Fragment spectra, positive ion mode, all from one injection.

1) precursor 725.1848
++ (4-15%)	109.0283 [C6H5O2+]; 127.0390 [C6H7O3+]; 147.0439 [C9H7O2+]; 163.0586; 194.0476
+++ (15-50%)	177.0547 [C10H9O3+]; 190.0499 [C10H8NO3+]; 208.0603 [C10H10NO4+]
++++ (above 50% of base peak)	162.0551 [C9H8NO2+]; 725.1818 [C32H34N2NaO16+ precursor]
Call: Best ion formula, uncertain: C32H34N2NaO16+. This ion alone may not settle the call. RT = 158 s

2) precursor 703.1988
++ (4-15%)	109.0285 [C6H5O2+]; 127.0391 [C6H7O3+]; 163.0586; 191.0532; 270.0759 [C15H12NO4+]; 316.0817 [C16H14NO6+]; 334.0923 [C16H16NO7+]
+++ (15-50%)	190.0499 [C10H8NO3+]; 208.0606 [C10H10NO4+]
++++ (above 50% of base peak)	162.0551 [C9H8NO2+]
Call: Best ion formula, uncertain: C32H35N2O16+. This ion alone may not settle the call. RT = 159 s

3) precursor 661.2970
+ (below 4%)	177.0547 [C10H9O3+]; 190.0500 [C10H8NO3+]; 428.1992; 531.2431
++ (4-15%)	162.0552 [C9H8NO2+]; 207.0652; 383.1684; 427.1956; 530.2356 [C27H33N5NaO5+]
++++ (above 50% of base peak)	661.2958 [C32H42N6NaO8+ precursor]
Call: Likely formula C32H42N6O8 ([M+Na]+, ion C32H42N6NaO8+). This ion alone may not settle the call. RT = 159 s

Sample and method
Organism or sample type: Zea mays with Bacillus subtilis
Acquired on: Q-Exactive
Preparation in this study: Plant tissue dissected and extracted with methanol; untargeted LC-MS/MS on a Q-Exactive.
Treatment: Bacillus subtilis inoculation
Material: corn plant tissue
Extract: methanol
Project: Corn-Bacillus Interaction V
Keywords: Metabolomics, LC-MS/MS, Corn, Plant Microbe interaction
